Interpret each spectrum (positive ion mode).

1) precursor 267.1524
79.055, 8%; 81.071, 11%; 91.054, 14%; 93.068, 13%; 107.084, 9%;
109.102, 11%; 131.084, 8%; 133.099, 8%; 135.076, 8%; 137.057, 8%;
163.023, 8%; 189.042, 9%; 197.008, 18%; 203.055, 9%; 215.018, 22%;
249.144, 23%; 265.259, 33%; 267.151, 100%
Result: Fragments with one fitting formula: 81.071 C6H9+, 79.055 C6H7+. Formula: undetermined. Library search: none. Retention time: 373 s.

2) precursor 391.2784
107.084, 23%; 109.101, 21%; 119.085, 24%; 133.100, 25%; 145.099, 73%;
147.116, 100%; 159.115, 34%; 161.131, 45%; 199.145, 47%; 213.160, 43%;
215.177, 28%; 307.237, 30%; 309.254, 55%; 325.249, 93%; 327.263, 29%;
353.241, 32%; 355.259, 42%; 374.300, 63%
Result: Precursor loses 2 H2O to 355.259, CH2O2 + H2O to 327.263. Tentative composition C24H37O4+. The selected precursor is its M+2 isotope peak. Retention time: 342 s.

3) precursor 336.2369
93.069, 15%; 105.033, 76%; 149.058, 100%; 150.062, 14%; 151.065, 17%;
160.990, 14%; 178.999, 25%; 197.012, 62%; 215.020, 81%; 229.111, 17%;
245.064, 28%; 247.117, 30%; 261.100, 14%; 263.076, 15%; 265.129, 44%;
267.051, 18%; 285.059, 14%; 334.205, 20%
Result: Formula: undetermined. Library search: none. Retention time: 366 s.

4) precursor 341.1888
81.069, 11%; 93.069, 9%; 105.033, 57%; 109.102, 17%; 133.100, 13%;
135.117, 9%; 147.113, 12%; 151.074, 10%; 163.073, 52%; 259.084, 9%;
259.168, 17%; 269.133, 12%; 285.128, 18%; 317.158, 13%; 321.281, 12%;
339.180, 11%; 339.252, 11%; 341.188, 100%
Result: Precursor loses C4H8 to 285.128. Fragments with one fitting formula: 109.102 C8H13+. Formula: undetermined. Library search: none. Retention time: 352 s.

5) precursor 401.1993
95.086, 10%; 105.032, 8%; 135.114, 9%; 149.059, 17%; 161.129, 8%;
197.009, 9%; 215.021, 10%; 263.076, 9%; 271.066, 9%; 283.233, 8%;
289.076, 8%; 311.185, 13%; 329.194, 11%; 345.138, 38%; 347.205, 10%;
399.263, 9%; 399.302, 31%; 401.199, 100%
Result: Precursor loses C4H8 to 345.138. Fragments with one fitting formula: 95.086 C7H11+. Formula: undetermined. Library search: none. Retention time: 379 s.

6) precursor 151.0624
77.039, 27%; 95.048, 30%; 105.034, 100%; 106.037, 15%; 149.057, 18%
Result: C6H7N4O+; most likely C6H6N4O as [M+H]+. No structure assigned. A better scan would help confirm this. Estimated probability 0.81. Retention time: 360 s.

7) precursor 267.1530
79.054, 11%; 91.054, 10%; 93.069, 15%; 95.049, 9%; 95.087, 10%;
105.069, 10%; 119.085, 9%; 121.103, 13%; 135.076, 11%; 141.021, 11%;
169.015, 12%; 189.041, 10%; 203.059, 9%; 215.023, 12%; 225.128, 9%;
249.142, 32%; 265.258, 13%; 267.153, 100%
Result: Precursor loses H2O to 249.142. Fragments with one fitting formula: 121.103 C9H13+, 95.087 C7H11+. Formula candidates: C14H23N2OS+ 0.30. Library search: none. Retention time: 334 s.

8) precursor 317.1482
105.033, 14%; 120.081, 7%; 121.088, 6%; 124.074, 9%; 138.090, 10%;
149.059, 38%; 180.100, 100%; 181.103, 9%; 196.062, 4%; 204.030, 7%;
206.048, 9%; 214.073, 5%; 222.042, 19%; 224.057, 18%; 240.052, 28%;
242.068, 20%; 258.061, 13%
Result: Tentative composition C17H21N2O4+. A better scan would help confirm this. Estimated probability 0.67. Retention time: 319 s.

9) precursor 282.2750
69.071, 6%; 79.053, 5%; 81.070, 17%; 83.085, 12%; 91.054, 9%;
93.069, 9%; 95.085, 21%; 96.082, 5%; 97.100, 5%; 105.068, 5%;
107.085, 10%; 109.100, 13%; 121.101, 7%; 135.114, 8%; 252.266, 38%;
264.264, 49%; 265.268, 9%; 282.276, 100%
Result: Precursor loses H2O to 264.264, CH2O to 252.266. Fragments with one fitting formula: 97.100 C7H13+, 69.071 C5H9+. Formula: undetermined. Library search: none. Retention time: 368 s.

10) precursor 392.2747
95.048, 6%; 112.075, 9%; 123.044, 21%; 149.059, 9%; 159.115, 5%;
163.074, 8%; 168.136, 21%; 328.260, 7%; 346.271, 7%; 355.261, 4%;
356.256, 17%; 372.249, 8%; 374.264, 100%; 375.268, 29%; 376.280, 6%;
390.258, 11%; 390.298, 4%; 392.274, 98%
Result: Precursor loses H2O to 374.264, 2 H2O to 356.256. Formula candidates: C18H38N3O6+ 0.50. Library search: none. Retention time: 315 s.

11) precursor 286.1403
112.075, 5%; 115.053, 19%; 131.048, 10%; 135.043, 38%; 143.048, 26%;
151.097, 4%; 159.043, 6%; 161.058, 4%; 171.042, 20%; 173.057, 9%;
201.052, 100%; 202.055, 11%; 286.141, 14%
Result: Formula candidates: C12H20N3O5+ 0.26. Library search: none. Retention time: 329 s.

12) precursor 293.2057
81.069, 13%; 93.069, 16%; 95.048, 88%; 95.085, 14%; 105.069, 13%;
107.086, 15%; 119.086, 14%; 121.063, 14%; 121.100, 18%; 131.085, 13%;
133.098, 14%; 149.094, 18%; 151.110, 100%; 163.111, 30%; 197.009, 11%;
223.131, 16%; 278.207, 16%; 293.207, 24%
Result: Tentative composition C16H30NaO3+. A better scan would help confirm this. Estimated probability 0.74. Retention time: 373 s.

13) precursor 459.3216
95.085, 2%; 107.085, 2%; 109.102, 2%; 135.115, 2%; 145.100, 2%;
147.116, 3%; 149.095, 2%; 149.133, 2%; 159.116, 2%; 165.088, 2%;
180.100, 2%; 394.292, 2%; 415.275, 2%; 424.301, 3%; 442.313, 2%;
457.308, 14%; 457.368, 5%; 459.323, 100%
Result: Fragments with one fitting formula: 149.133 C11H17+. Formula: undetermined. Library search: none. Retention time: 334 s.

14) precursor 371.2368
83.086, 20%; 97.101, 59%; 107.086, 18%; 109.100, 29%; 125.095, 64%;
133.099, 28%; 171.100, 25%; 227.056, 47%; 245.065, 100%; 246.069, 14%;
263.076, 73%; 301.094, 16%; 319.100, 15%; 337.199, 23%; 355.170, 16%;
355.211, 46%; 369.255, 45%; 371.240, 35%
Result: Fragments with one fitting formula: 97.101 C7H13+, 83.086 C6H11+. Formula: undetermined. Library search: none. Retention time: 369 s.

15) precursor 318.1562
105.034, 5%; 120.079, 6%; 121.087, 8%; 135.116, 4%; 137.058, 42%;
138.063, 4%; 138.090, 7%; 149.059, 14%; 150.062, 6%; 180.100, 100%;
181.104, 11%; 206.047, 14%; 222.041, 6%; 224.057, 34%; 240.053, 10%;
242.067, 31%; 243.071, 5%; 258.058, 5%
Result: Formula: undetermined. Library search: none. Retention time: 324 s.

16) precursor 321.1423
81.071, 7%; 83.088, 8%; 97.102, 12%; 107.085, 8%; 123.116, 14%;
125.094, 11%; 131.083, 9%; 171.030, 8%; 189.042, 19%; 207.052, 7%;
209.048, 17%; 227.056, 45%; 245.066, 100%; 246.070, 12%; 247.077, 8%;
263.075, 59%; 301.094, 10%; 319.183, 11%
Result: Fragments with one fitting formula: 97.102 C7H13+, 81.071 C6H9+. Formula: undetermined. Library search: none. Retention time: 348 s.

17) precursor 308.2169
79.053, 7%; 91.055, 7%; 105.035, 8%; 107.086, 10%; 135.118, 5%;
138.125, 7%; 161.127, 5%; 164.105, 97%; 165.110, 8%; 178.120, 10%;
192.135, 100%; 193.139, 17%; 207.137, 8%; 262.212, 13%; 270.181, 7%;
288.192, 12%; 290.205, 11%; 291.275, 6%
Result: Precursor loses H2O to 290.205, CH2O2 to 262.212. Fragments with one fitting formula: 135.118 C10H15+, 107.086 C8H11+. Formula: undetermined. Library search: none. Retention time: 377 s.

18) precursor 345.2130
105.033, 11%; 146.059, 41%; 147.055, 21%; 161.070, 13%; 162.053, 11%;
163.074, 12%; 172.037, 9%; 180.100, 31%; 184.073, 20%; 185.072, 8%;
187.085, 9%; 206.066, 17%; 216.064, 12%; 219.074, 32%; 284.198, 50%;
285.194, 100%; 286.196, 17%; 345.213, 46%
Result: Precursor loses C2H4O2 to 285.194. C20H29N2O3+; most likely C20H28N2O3 as [M+H]+. No structure assigned. Estimated probability 0.84. Retention time: 318 s.

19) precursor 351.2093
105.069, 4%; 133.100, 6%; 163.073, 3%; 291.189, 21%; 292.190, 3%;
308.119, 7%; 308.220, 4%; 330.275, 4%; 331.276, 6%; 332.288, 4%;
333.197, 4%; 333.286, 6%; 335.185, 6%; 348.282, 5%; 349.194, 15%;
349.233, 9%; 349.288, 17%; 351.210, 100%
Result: Precursor loses H2O to 333.197, C2H4O2 to 291.189. Formula: undetermined. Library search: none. Retention time: 330 s.

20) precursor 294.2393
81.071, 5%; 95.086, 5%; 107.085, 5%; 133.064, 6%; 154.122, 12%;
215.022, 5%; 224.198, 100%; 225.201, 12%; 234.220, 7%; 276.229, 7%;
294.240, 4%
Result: Tentative composition C18H32NO2+. A better scan would help confirm this. Much of the strong signal is not assigned to this ion. Retention time: 329 s.

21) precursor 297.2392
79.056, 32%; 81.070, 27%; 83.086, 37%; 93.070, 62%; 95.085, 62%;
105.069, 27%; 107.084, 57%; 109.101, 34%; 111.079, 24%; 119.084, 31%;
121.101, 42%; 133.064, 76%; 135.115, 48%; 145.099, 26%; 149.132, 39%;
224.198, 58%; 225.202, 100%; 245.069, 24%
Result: Tentative composition C18H33O3+. A better scan would help confirm this. Estimated probability 0.80. Retention time: 328 s.

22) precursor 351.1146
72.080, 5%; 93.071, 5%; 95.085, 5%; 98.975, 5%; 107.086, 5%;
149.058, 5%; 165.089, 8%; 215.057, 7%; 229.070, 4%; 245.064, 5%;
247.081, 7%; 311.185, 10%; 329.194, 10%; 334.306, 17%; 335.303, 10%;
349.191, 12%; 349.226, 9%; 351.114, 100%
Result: Fragments with one fitting formula: 93.071 C7H9+, 72.080 C4H10N+. Formula: undetermined. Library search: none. Retention time: 376 s.

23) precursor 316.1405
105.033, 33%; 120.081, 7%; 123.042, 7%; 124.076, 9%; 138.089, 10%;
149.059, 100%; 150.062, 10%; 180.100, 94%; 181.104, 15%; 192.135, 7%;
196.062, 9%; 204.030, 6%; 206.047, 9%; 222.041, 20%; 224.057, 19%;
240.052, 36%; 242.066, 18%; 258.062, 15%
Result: Formula: undetermined. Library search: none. Retention time: 316 s.

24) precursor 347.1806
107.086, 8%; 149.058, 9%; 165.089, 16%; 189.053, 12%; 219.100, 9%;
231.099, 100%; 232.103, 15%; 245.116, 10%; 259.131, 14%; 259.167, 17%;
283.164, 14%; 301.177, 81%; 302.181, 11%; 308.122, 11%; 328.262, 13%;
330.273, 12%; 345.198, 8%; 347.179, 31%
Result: Precursor loses CH2O2 to 301.177, CH2O2 + H2O to 283.164. Formula candidates: C15H27N2O7+ 0.64. The first would be C15H26N2O7 as [M+H]+. Assuming C15H27N2O7+: main product ions: 301.177 C14H25N2O5+, 283.164 C14H23N2O4+, 259.167 C12H23N2O4+, 259.131 C11H19N2O5+, 245.116 C10H17N2O5+, 165.089 C10H13O2+. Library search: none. Retention time: 330 s.

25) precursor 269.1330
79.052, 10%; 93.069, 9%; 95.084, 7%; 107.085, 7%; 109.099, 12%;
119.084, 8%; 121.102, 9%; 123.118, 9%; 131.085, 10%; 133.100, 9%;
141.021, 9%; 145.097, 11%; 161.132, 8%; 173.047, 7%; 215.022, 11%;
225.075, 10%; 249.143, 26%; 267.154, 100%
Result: Fragments with one fitting formula: 123.118 C9H15+, 121.102 C9H13+. Formula: undetermined. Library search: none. Retention time: 328 s.

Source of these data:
Source: Homo sapiens
MS platform: impact
Material: Stool
Method: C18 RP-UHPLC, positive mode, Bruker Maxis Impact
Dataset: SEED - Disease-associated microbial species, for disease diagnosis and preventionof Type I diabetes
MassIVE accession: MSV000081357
